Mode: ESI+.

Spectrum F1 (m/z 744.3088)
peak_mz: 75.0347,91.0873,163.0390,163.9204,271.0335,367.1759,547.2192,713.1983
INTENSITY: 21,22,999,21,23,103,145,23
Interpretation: Main product ions: 547.2192 C28H35O11+, 367.1759 C19H27O7+, 163.0390 C9H7O3+. Ion C34H50NO17+, likely [M+NH4]+ of C34H46O17; structure open. It comes off at 330 s.

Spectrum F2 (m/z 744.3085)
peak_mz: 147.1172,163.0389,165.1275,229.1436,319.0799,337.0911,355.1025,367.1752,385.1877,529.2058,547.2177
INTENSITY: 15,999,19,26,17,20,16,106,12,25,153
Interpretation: Fragment formulas: 547.2177 C28H35O11+, 367.1752 C19H27O7+, 163.0389 C9H7O3+. Ion C34H50NO17+, likely [M+NH4]+ of C34H46O17; structure open. It comes off at 327 s.

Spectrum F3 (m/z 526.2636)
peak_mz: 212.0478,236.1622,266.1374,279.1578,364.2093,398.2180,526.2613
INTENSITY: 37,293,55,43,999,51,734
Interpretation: Tentative formulas, best first: C24H41NNaO10+ 0.12. It comes off at 329 s.

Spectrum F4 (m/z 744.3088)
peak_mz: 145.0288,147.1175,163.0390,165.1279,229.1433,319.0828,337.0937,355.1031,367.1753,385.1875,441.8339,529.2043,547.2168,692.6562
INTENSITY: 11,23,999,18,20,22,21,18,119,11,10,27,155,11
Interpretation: Peaks explained: 547.2168 C28H35O11+, 163.0390 C9H7O3+. Ion C34H50NO17+, likely [M+NH4]+ of C34H46O17; structure open. It comes off at 328 s.

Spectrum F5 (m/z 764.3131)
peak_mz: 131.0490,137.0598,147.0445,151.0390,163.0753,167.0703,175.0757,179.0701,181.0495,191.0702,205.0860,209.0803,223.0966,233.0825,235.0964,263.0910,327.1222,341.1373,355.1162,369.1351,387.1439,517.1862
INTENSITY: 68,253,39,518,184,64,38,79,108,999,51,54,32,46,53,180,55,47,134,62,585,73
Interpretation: Assigned ions: 387.1439 C21H23O7+, 191.0702 C11H11O3+, 151.0390 C8H7O3+. Tentatively COc1cc(C2OC(c3cc(OC)c(OC(CO)C(O)c4ccc(OC5OC(CO)C(O)C(O)C5O)c(OC)c4)c(OC)c3)C3COCC23)ccc1O or a related isomer (C37H46O16, [M+NH4]+). It comes off at 310 s.

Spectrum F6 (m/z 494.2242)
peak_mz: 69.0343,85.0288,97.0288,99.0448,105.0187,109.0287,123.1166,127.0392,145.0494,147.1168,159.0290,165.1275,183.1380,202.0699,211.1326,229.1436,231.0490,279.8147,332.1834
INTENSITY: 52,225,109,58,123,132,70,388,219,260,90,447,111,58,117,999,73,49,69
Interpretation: Ion C21H36NO12+, likely [M+NH4]+ of C21H32O12; structure open. It comes off at 340 s.

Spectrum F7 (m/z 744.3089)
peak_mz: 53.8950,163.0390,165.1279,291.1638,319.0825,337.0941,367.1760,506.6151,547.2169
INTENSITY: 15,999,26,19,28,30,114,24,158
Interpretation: Fragments: 547.2169 C28H35O11+, 367.1760 C19H27O7+, 163.0390 C9H7O3+. Ion C34H50NO17+, likely [M+NH4]+ of C34H46O17; structure open. It comes off at 330 s.

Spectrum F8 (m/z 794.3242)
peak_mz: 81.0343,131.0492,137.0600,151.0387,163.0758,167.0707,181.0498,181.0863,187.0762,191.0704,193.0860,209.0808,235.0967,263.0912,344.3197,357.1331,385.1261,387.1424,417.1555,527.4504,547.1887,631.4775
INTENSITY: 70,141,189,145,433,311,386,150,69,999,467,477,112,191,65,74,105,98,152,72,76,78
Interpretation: Fragment formulas: 209.0808 C11H13O4+, 193.0860 C11H13O3+, 191.0704 C11H11O3+. Tentatively COc1cc(C(O)C(CO)Oc2c(OC)cc(C3OC(c4cc(OC)c(O)c(OC)c4)C4COCC34)cc2OC)ccc1OC1OC(CO)C(O)C(O)C1O or a related isomer (C38H48O17, [M+NH4]+). Likely class: Lignan glycosides. It comes off at 305 s.

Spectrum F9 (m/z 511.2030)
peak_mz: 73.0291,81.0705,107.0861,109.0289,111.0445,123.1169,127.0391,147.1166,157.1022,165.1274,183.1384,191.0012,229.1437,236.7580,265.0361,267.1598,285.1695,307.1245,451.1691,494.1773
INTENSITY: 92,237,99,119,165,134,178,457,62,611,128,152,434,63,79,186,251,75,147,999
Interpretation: Neutral losses: NH3 to 494.1773. Tentative formulas, best first: C22H31N4O10+ 0.55. If C22H31N4O10+: main product ions: 494.1773 C22H28N3O10+, 285.1695 C15H25O5+, 229.1437 C12H21O4+, 165.1274 C11H17O+, 147.1166 C11H15+, 81.0705 C6H9+. It comes off at 305 s.

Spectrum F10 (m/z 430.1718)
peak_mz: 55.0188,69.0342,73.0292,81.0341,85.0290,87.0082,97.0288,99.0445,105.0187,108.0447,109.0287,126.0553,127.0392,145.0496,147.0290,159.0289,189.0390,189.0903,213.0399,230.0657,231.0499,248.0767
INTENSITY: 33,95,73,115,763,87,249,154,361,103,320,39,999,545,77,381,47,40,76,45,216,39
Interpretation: Assigned ions: 159.0289 C6H7O5+, 145.0496 C6H9O4+, 127.0392 C6H7O3+, 85.0290 C4H5O2+. Tentatively C=CCc1ccc(OC2OC(COC(=O)CC(=O)O)C(O)C(O)C2O)c(OC)c1 or a related isomer (C19H24O10, [M+NH4]+). It comes off at 329 s.
Chance of each structure for C19H24O10 [M+NH4]+: C=CCc1ccc(OC2OC(COC(=O)CC(=O)O)C(O)C(O)C2O)c(OC)c1 (26%); something else (74%)

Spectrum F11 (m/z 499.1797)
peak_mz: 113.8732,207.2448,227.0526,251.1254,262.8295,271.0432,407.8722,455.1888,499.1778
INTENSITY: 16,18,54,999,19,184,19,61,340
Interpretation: Ion formula probably C23H31O12+. A better scan would help confirm this. It comes off at 339 s.

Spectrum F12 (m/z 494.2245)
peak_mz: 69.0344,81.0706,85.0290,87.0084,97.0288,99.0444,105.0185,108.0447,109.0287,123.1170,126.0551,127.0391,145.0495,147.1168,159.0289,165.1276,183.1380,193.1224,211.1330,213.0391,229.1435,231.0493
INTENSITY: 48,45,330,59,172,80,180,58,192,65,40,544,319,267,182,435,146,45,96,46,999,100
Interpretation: Assigned ions: 229.1435 C12H21O4+, 165.1276 C11H17O+, 127.0391 C6H7O3+, 85.0290 C4H5O2+. Ion C21H36NO12+, likely [M+NH4]+ of C21H32O12; structure open. It comes off at 338 s.

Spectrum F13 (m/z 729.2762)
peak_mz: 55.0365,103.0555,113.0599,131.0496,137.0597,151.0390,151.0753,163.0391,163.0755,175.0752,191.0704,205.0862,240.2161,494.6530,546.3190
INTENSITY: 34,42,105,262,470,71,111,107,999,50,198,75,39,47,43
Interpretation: Fragments: 163.0755 C10H11O2+, 137.0597 C8H9O2+. Ion formula probably C37H45O15+. It comes off at 309 s.

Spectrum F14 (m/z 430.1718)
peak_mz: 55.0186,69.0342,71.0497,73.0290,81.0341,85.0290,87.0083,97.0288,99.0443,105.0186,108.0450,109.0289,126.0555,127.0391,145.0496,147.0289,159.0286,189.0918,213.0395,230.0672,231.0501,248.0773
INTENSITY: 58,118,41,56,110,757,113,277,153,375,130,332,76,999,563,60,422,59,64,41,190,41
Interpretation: Peaks explained: 127.0391 C6H7O3+, 85.0290 C4H5O2+. Tentatively C=CCc1ccc(OC2OC(COC(=O)CC(=O)O)C(O)C(O)C2O)c(OC)c1 or a related isomer (C19H24O10, [M+NH4]+). It comes off at 328 s.
Chance of each structure for C19H24O10 [M+NH4]+: C=CCc1ccc(OC2OC(COC(=O)CC(=O)O)C(O)C(O)C2O)c(OC)c1 (26%); something else (74%)

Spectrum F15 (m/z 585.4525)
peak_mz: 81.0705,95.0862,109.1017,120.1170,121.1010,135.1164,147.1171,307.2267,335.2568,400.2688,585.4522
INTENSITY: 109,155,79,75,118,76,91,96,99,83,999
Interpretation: Fragments: 121.1010 C9H13+, 95.0862 C7H11+. Ion formula probably C37H61O5+. It comes off at 342 s.

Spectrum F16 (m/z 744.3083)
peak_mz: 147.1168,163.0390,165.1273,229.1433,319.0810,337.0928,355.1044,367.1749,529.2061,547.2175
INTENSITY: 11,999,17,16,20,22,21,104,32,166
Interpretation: Assigned ions: 547.2175 C28H35O11+, 367.1749 C19H27O7+, 163.0390 C9H7O3+. Ion C34H50NO17+, likely [M+NH4]+ of C34H46O17; structure open. It comes off at 326 s.

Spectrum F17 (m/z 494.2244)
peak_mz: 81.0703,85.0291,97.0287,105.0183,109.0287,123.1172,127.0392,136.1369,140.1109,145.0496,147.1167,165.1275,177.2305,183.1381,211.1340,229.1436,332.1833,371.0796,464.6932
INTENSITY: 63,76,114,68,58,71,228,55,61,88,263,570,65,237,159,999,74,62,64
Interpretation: Assigned ions: 229.1436 C12H21O4+, 183.1381 C11H19O2+, 165.1275 C11H17O+, 147.1167 C11H15+. Ion C21H36NO12+, likely [M+NH4]+ of C21H32O12; structure open. It comes off at 341 s.

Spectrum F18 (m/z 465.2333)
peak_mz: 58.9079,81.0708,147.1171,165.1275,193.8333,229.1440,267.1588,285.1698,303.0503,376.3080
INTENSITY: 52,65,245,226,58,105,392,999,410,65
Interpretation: Neutral losses: C6H12O6 to 285.1698. Peaks explained: 285.1698 C15H25O5+, 267.1588 C15H23O4+, 165.1275 C11H17O+, 147.1171 C11H15+. Ion formula probably C21H37O11+. It comes off at 312 s.

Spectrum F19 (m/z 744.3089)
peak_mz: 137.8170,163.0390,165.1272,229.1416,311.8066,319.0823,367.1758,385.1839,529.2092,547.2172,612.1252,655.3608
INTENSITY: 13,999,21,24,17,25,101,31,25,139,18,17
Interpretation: Assigned ions: 547.2172 C28H35O11+, 367.1758 C19H27O7+, 163.0390 C9H7O3+. Ion C34H50NO17+, likely [M+NH4]+ of C34H46O17; structure open. It comes off at 329 s.

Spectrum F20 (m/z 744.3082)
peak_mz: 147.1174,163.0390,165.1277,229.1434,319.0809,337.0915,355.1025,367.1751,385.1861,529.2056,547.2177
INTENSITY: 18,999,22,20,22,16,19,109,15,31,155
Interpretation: Fragments: 547.2177 C28H35O11+, 367.1751 C19H27O7+, 163.0390 C9H7O3+. Ion C34H50NO17+, likely [M+NH4]+ of C34H46O17; structure open. It comes off at 326 s.

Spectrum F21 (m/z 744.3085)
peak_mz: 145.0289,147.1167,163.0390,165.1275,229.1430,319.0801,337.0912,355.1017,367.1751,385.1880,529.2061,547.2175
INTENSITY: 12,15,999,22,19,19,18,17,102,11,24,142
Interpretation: Assigned ions: 547.2175 C28H35O11+, 367.1751 C19H27O7+, 163.0390 C9H7O3+. Ion C34H50NO17+, likely [M+NH4]+ of C34H46O17; structure open. It comes off at 324 s.

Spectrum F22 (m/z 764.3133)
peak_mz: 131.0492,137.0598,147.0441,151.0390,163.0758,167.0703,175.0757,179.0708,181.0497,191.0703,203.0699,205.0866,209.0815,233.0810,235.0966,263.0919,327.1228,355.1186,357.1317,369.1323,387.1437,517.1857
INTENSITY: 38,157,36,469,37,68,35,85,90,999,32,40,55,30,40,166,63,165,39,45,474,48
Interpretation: Peaks explained: 387.1437 C21H23O7+, 263.0919 C14H15O5+, 191.0703 C11H11O3+, 151.0390 C8H7O3+. Tentatively COc1cc(C2OC(c3cc(OC)c(OC(CO)C(O)c4ccc(OC5OC(CO)C(O)C(O)C5O)c(OC)c4)c(OC)c3)C3COCC23)ccc1O or a related isomer (C37H46O16, [M+NH4]+). It comes off at 305 s.

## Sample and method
Source: Ficus benghalensis
MS platform: Orbitrap Fusion
This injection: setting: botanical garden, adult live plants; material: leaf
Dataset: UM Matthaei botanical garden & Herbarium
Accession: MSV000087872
